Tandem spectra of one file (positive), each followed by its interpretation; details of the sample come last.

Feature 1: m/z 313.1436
275.141, 5; 215.084, 8; 209.081, 7 C11H13O4+; 191.070, 4 C11H11O3+; 159.021, 10; 149.024, 34 C8H5O3+; 97.007, 4; 91.055, 100 C7H7+; 80.948, 3; 65.995, 11; 59.050, 5 C3H7O+; 57.071, 5 C4H9+
Call: [M+H]+ of C19H20O4; probably Benzyl butyl phthalate, CCCCOC(=O)c1ccccc1C(=O)OCc1ccccc1 or a near isomer. Estimated probability 0.82. Retention time: 2.8 min. Energy setting: 27.5.
Chance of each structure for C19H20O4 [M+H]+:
  Benzyl butyl phthalate, CCCCOC(=O)c1ccccc1C(=O)OCc1ccccc1: 0.82
  not listed: 0.18

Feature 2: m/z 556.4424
538.662, 6; 502.728, 5; 493.156, 6; 486.789, 6; 453.056, 6; 331.346, 6; 294.878, 6; 249.906, 5; 226.952, 11; 216.923, 8; 177.112, 17 C8H17O4+; 158.964, 6; 149.117, 14 C7H17O3+; 133.086, 85 C6H13O3+; 113.133, 7 C8H17+; 107.071, 5 C4H11O3+; 97.006, 12; 89.060, 100 C4H9O2+; 87.045, 9 C4H7O2+; 85.102, 17 C6H13+; 80.949, 12; 72.989, 5; 71.086, 22 C5H11+; 69.071, 5 C5H9+; 57.071, 14 C4H9+; 56.079, 6; 55.013, 5; 51.010, 5
Call: [M+NH4]+ of C28H58O9; probably Octaethylene glycol monododecyl ether, CCCCCCCCCCCCOCCOCCOCCOCCOCCOCCOCCOCCO or a near isomer. Class: Organooxygen compounds. Estimated probability 0.70. Retention time: 2.8 min. Energy setting: 27.5.
Chance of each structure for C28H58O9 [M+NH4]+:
  Octaethylene glycol monododecyl ether, CCCCCCCCCCCCOCCOCCOCCOCCOCCOCCOCCOCCO: 0.70
  not listed: 0.30

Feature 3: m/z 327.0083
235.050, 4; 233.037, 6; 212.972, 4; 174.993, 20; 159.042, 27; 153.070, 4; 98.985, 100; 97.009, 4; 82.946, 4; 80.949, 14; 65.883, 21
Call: Best ion formula, uncertain: C9H19Cl3O4P+. The spectrum may be mixed. Retention time: 2.8 min. Energy setting: 27.5.

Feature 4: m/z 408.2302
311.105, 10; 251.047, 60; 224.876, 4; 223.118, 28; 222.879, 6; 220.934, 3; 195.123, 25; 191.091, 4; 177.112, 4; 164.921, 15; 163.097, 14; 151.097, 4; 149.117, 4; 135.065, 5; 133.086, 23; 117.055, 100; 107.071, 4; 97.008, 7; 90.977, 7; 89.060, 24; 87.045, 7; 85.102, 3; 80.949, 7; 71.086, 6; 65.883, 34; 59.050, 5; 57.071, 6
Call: By mass alone: 163.097 C7H15O4+, 135.065 C5H11O4+, 133.086 C6H13O3+, 117.055 C5H9O3+, 87.045 C4H7O2+. The spectrum may be mixed. Retention time: 2.8 min. Energy setting: 27.5.

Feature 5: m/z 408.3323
311.104, 9; 251.047, 62; 223.118, 23 C9H19O6+; 222.880, 6; 195.123, 28 C8H19O5+; 177.112, 4; 164.921, 16; 163.097, 15 C7H15O4+; 149.117, 3; 144.083, 3; 133.086, 20; 117.055, 100 C5H9O3+; 107.071, 4; 103.040, 4 C4H7O3+; 97.006, 9; 90.977, 9; 89.060, 35; 87.045, 4 C4H7O2+; 82.946, 4; 80.949, 10; 73.029, 6 C3H5O2+; 71.086, 10 C5H11+; 59.050, 4; 57.071, 12 C4H9+
Call: Likely formula C21H42O6 ([M+NH4]+, ion C21H46NO6+). Estimated probability 0.81. The spectrum may be mixed. Retention time: 2.8 min. Energy setting: 27.5.
Chance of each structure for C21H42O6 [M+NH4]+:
  methyl 2-[2-[2-(2-dodecoxyethoxy)ethoxy]ethoxy]acetate, CCCCCCCCCCCCOCCOCCOCCOCC(=O)OC: 0.43
  not listed: 0.57

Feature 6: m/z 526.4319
523.131, 7; 517.481, 7; 378.033, 7; 333.268, 6; 327.822, 7; 327.202, 8 C14H31O8+; 281.169, 8; 177.113, 34; 164.921, 13; 149.117, 11 C7H17O3+; 133.086, 100; 113.035, 6; 109.860, 6; 107.071, 8 C4H11O3+; 97.008, 30; 89.060, 95; 80.949, 14; 74.932, 6; 71.086, 8 C5H11+; 58.021, 8; 56.075, 7
Call: Likely formula C27H56O8 ([M+NH4]+, ion C27H60NO8+). This scan alone may not settle the call. Estimated probability 0.88. Retention time: 2.8 min. Energy setting: 27.5.
Chance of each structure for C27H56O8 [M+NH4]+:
  CCCCCCCCCCCCCOCCOCCOCCOCCOCCOCCOCCO: 0.43
  not listed: 0.57

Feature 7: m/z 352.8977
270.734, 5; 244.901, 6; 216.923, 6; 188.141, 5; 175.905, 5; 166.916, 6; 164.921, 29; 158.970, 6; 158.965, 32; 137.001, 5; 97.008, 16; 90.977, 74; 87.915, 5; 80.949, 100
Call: Reads as inorganic or metal-containing ion. Estimated probability 0.80. Retention time: 2.8 min. Energy setting: 27.5.

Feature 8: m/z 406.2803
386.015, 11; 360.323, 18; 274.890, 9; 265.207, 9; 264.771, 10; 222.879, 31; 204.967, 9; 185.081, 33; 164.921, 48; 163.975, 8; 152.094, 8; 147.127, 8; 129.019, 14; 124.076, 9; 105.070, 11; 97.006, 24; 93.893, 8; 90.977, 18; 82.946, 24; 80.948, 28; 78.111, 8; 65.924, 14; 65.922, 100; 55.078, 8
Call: Best ion formula, uncertain: C20H40NO7+. This spectrum alone may not be enough to confirm it. Some main peaks are unassigned, so the spectrum may be mixed. Retention time: 2.8 min. Energy setting: 27.5.

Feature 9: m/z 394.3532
388.463, 7; 377.265, 17; 329.141, 7; 247.146, 7; 195.123, 88 C8H19O5+; 177.113, 15; 174.927, 6; 163.097, 17 C7H15O4+; 151.097, 12 C6H15O4+; 149.118, 9 C7H17O3+; 133.086, 74; 129.887, 7; 126.062, 8; 124.975, 6; 107.071, 16 C4H11O3+; 103.076, 7 C5H11O2+; 97.009, 21; 97.005, 14; 90.977, 7; 89.060, 100; 82.946, 16; 80.949, 46; 71.086, 17 C5H11+; 66.039, 56; 66.037, 19; 57.071, 17 C4H9+
Call: Best ion formula, uncertain: C21H48NO5+. Estimated probability 0.58. Retention time: 2.8 min. Energy setting: 27.5.
Chance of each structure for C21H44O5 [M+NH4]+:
  2-[2-[2-(2-tridecoxyethoxy)ethoxy]ethoxy]ethanol, CCCCCCCCCCCCCOCCOCCOCCOCCO: 0.38
  not listed: 0.62

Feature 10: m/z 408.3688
311.105, 11; 251.047, 73; 223.118, 25; 222.880, 5; 195.123, 12 C8H19O5+; 191.092, 4; 164.921, 7; 163.097, 11 C7H15O4+; 149.024, 3; 135.066, 5 C5H11O4+; 133.086, 11; 117.055, 100 C5H9O3+; 103.076, 3; 97.006, 4; 90.977, 4; 89.060, 19; 87.045, 5 C4H7O2+; 85.102, 4; 80.949, 4; 77.060, 4; 71.086, 6 C5H11+; 59.050, 7 C3H7O+; 57.071, 8 C4H9+
Call: Best ion formula, uncertain: C22H50NO5+. This spectrum alone may not be enough to confirm it. Estimated probability 0.65. The spectrum may be mixed. Retention time: 2.9 min. Energy setting: 27.5.
Chance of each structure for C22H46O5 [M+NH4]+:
  2-[2-[2-(2-tetradecoxyethoxy)ethoxy]ethoxy]ethanol, CCCCCCCCCCCCCCOCCOCCOCCOCCO: 0.16
  not listed: 0.84

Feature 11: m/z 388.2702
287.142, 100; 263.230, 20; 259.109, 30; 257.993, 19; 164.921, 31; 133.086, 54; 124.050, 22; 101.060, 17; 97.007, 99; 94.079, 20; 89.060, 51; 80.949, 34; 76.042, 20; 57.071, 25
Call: By mass alone: 133.086 C6H13O3+, 101.060 C5H9O2+, 89.060 C4H9O2+. Retention time: 2.9 min. Energy setting: 27.5.

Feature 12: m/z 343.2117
306.854, 4; 287.142, 19; 285.067, 4; 259.110, 14; 240.232, 13; 231.079, 8; 224.877, 6; 217.071, 9 C9H13O6+; 216.924, 6; 203.047, 6; 199.060, 17 C9H11O5+; 198.996, 4; 175.024, 14 C6H7O6+; 175.016, 11; 164.921, 24; 158.964, 6; 157.013, 100 C6H5O5+; 139.003, 35; 135.131, 4; 105.984, 3; 97.007, 11; 90.977, 17; 81.959, 4; 80.949, 49; 57.071, 12 C4H9+
Call: Likely formula C18H30O6 ([M+H]+, ion C18H31O6+). Estimated probability 0.82. The spectrum may be mixed. Retention time: 2.9 min. Energy setting: 27.5.
Chance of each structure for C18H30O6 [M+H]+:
  tributyl (Z)-prop-1-ene-1,2,3-tricarboxylate, CCCCOC(=O)C=C(CC(=O)OCCCC)C(=O)OCCCC: 0.09
  tributan-2-yl (Z)-prop-1-ene-1,2,3-tricarboxylate, CCC(C)OC(=O)C=C(CC(=O)OC(C)CC)C(=O)OC(C)CC: 0.05
  not listed: 0.86

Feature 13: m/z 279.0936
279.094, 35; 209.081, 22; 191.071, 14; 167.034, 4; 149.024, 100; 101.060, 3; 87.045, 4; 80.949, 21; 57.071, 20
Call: Best ion formula, uncertain: C18H16OP+. Some main peaks are unassigned, so the spectrum may be mixed. The spectrum may be mixed. Retention time: 2.9 min. Energy setting: 27.5.

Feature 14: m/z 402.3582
402.358, 19 precursor; 283.264, 100 C18H35O2+; 97.009, 4; 97.006, 8; 82.946, 7; 80.949, 10
Call: Best ion formula, uncertain: C23H48NO4+. This scan alone may not settle the call. Estimated probability 0.88. Retention time: 2.9 min. Energy setting: 27.5.

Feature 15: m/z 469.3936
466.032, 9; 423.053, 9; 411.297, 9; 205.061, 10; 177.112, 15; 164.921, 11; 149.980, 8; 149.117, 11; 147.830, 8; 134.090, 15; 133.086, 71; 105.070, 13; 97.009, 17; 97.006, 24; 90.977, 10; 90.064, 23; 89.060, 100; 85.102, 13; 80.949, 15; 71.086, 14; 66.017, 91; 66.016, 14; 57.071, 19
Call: Likely formula C24H50O7 ([M+NH4]+, ion C24H54NO7+). The selected precursor is its M+1 isotope peak. Estimated probability 0.72. Retention time: 3.0 min. Energy setting: 27.5.

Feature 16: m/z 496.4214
470.486, 10; 301.226, 10; 283.176, 26 C12H27O7+; 274.093, 10; 269.259, 11; 235.060, 10; 202.164, 8; 188.804, 10; 177.113, 27; 173.181, 11; 170.913, 10; 164.921, 15; 159.191, 8; 156.195, 8; 149.118, 10 C7H17O3+; 144.927, 8; 133.086, 57; 117.055, 10 C5H9O3+; 103.040, 8 C4H7O3+; 102.934, 8; 97.008, 35; 89.060, 100; 85.102, 10 C6H13+; 80.949, 19; 66.019, 32; 66.017, 70; 57.071, 9 C4H9+
Call: Best ion formula, uncertain: C26H58NO7+. Estimated probability 0.58. Retention time: 3.0 min. Energy setting: 27.5.
Chance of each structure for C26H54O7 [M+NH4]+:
  3,6,9,12,15,18-Hexaoxadotriacontan-1-ol, CCCCCCCCCCCCCCOCCOCCOCCOCCOCCOCCO: 0.19
  CCCCCCCCOCCOCCOCCOCCOCCOCCOCCCCCC: 0.03
  not listed: 0.78

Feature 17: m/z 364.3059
306.852, 24; 252.050, 3; 251.047, 5; 180.895, 3; 179.092, 30 C7H15O5+; 164.921, 10; 151.097, 19 C6H15O4+; 147.065, 5 C6H11O4+; 133.086, 5; 119.071, 14 C5H11O3+; 117.055, 100 C5H9O3+; 107.071, 7 C4H11O3+; 103.040, 3; 97.007, 6; 90.977, 19; 89.060, 23; 87.045, 4 C4H7O2+; 85.102, 3; 80.949, 7; 73.029, 9 C3H5O2+; 71.086, 9 C5H11+; 59.050, 8 C3H7O+; 57.071, 6 C4H9+
Call: [M+NH4]+ of C19H38O5; a weak lead is methyl 2-[2-(2-dodecoxyethoxy)ethoxy]acetate, CCCCCCCCCCCCOCCOCCOCC(=O)OC or something close to it. Estimated probability 0.53. The spectrum may be mixed. Retention time: 3.0 min. Energy setting: 27.5.
Chance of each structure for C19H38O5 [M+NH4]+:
  methyl 2-[2-(2-dodecoxyethoxy)ethoxy]acetate, CCCCCCCCCCCCOCCOCCOCC(=O)OC: 0.53
  not listed: 0.47

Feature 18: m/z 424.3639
407.337, 4 C22H47O6+; 338.045, 3; 306.852, 8; 288.923, 3; 281.233, 3; 257.249, 3; 239.149, 38 C10H23O6+; 220.935, 13; 195.123, 6 C8H19O5+; 177.113, 18; 164.921, 5; 151.097, 9 C6H15O4+; 149.118, 15 C7H17O3+; 133.086, 84; 131.107, 3; 111.118, 3; 107.071, 5 C4H11O3+; 97.009, 7; 97.006, 5; 90.977, 19; 89.060, 100; 85.102, 17 C6H13+; 82.946, 3; 80.948, 5; 73.066, 4; 71.086, 23 C5H11+; 69.071, 3; 57.071, 22 C4H9+
Call: [M+NH4]+ of C22H46O6; a weak lead is Laureth-5, CCCCCCCCCCCCOCCOCCOCCOCCOCCO or something close to it. Estimated probability 0.66. Retention time: 3.0 min. Energy setting: 27.5.
Chance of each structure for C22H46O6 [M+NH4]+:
  Laureth-5, CCCCCCCCCCCCOCCOCCOCCOCCOCCO: 0.66
  CCCCCC(C)CCCCCOCCOCCOCCOCCOCCO: 0.07
  CCCCCCCCC(C)CCOCCOCCOCCOCCOCCO: 0.06
  CCCCCCC(C)CCCCOCCOCCOCCOCCOCCO: 0.03
  not listed: 0.18

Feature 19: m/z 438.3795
239.149, 49 C10H23O6+; 227.202, 4 C14H27O2+; 195.123, 7 C8H19O5+; 177.113, 16; 165.099, 4; 164.921, 14; 151.957, 4; 149.118, 14 C7H17O3+; 133.086, 100; 97.006, 21; 90.977, 9; 89.060, 83; 87.045, 4 C4H7O2+; 85.102, 4 C6H13+; 80.949, 10; 78.941, 4; 57.071, 6 C4H9+; 53.958, 4
Call: Likely formula C23H48O6 ([M+NH4]+, ion C23H52NO6+). Class: Organooxygen compounds. Estimated probability 0.84. Retention time: 3.0 min. Energy setting: 27.5.
Chance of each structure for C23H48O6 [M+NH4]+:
  2-[2-[2-[2-(2-tridecoxyethoxy)ethoxy]ethoxy]ethoxy]ethanol, CCCCCCCCCCCCCOCCOCCOCCOCCOCCO: 0.15
  CCCCCCCCCCCC(C)OCCOCCOCCOCCOCCO (in silico): 0.08
  not listed: 0.77

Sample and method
Mass spectrometer: Thermo Q Exactive Orbitrap
Sample metadata: run type: blank; method: hexane phase; reversed phase C18; positive mode
Project: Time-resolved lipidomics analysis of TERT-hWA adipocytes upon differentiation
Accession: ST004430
